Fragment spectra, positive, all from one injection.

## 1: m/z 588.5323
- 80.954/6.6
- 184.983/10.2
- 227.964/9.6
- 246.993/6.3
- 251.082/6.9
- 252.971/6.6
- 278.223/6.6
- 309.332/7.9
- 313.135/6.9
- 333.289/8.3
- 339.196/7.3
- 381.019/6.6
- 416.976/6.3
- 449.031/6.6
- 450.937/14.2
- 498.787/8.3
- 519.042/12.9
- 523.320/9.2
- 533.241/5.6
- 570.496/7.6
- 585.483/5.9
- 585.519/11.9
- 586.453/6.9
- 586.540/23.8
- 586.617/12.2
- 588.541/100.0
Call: Ion formula probably C38H70NO3+. This scan alone may not settle the call. It comes off at 10.5 min.

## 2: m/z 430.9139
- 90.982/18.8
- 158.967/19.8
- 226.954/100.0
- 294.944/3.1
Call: Likely inorganic or metal-containing ion. Estimated probability 0.80. It comes off at 10.5 min.

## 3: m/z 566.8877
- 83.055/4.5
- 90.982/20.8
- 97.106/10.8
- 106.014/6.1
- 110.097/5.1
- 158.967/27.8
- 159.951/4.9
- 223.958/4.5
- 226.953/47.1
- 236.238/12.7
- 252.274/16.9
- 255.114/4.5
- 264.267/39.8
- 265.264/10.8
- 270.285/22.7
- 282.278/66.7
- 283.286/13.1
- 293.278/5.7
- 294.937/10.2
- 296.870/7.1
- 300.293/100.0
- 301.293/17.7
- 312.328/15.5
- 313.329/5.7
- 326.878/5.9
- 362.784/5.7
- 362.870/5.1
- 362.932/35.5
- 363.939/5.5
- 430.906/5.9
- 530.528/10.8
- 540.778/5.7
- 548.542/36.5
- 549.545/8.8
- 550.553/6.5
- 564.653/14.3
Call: Likely inorganic or metal-containing ion. This scan alone may not settle the call. Estimated probability 0.69. It comes off at 10.5 min.

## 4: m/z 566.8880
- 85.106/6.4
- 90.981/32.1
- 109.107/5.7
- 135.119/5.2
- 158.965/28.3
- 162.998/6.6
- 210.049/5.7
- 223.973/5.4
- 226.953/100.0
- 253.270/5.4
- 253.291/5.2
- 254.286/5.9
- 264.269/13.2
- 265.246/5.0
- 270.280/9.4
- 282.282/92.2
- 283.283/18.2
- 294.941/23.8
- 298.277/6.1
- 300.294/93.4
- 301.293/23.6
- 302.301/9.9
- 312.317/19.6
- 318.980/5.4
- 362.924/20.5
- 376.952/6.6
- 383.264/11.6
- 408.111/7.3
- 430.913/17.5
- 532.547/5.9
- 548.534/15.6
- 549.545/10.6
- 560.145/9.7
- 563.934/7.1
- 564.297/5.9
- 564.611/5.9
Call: Likely inorganic or metal-containing ion. This scan alone may not settle the call. Estimated probability 0.70. It comes off at 10.5 min.

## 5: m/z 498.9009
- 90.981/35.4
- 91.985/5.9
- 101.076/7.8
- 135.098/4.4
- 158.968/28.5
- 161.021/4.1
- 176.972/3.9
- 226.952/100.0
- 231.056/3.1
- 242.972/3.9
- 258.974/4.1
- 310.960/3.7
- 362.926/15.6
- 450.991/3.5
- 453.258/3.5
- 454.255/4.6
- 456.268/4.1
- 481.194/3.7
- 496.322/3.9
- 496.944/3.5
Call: Likely inorganic or metal-containing ion. Estimated probability 0.80. It comes off at 10.5 min.

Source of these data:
Organism or sample type: Homo sapiens
MS platform: impact
Material: feces
Time: day 18
Extract: ethanol-water (9:1)
Clinical group: healthy
Method: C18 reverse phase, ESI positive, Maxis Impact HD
Project: Malawi Legume Study
Repository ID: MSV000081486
